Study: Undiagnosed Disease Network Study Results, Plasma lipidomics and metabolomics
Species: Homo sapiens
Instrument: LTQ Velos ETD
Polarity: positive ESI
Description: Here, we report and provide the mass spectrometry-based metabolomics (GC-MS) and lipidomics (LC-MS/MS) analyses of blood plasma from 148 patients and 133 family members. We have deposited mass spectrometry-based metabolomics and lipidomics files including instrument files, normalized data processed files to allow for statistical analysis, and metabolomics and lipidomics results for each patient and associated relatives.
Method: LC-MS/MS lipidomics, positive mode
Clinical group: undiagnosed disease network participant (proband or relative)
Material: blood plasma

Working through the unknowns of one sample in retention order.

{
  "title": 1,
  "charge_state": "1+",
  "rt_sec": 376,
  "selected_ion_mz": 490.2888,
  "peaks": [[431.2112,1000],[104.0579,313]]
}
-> Composition C22H46NNaO7P+; not identified further. A better scan would help confirm this. Some main peaks are unassigned, so the spectrum may be mixed.

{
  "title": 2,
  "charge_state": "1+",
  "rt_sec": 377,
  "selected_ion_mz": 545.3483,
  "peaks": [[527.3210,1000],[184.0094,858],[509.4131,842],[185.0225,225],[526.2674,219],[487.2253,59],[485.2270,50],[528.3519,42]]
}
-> Ion formula probably C31H50N2O4P+. This ion alone may not settle the call. Some main peaks are unassigned, so the spectrum may be mixed.

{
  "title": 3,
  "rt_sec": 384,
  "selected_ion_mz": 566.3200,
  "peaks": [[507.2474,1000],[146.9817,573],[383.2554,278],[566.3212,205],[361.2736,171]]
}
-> Probably LPC 20:4, C28H50NO7P, as [M+Na]+.
Peaks:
  566.3212 C28H50NNaO7P+ (precursor)
  507.2474 C25H41NaO7P+ loss of C3H9N
  361.2736 C23H37O3+
  146.9817 C2H5NaO4P+
